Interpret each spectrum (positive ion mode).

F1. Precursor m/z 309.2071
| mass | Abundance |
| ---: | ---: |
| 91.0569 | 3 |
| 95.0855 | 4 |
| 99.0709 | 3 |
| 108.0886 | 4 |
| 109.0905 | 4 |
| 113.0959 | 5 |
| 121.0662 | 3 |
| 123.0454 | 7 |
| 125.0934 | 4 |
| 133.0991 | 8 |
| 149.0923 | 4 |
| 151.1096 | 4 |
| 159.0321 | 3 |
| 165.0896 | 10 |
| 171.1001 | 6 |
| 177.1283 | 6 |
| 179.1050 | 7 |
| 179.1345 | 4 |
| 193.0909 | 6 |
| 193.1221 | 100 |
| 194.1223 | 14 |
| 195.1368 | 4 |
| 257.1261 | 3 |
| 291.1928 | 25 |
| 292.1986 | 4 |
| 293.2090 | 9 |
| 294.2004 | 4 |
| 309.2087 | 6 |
A weak lead: FA 18:4;O2, C18H28O4, [M+H]+. Confidence 0.51. RT 336 s.
Peaks:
291.1928 C18H27O3+
193.1221 C12H17O2+
179.1050 C11H15O2+
171.1001 C9H15O3+
165.0896 C10H13O2+
113.0959 C7H13O+

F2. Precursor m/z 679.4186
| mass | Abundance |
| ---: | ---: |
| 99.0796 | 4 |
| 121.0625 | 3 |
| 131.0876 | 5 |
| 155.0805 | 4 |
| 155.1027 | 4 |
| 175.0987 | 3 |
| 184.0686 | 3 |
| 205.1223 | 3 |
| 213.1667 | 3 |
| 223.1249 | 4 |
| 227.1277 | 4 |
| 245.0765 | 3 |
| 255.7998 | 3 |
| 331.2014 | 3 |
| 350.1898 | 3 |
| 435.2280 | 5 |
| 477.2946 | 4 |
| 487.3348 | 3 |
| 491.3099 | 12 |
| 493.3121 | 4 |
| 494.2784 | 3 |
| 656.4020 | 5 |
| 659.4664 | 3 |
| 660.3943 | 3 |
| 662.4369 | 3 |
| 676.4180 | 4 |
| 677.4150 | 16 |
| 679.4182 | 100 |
Best ion formula, uncertain: C39H60NaO8+. A better scan would help confirm this. RT 335 s.

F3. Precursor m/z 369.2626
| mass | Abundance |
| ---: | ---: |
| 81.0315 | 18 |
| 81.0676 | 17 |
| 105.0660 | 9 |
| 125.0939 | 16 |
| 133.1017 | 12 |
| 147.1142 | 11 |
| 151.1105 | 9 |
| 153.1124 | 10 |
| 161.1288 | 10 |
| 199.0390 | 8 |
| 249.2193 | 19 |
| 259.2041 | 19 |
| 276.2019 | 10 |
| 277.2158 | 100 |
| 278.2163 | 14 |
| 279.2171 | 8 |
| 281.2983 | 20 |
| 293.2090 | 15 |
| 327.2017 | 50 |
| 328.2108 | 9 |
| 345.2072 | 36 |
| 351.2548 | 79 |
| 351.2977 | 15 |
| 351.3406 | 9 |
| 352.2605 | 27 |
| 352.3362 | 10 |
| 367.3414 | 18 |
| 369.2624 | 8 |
Ion C21H37O5+, likely [M+H]+ of C21H36O5; structure open. RT 335 s.
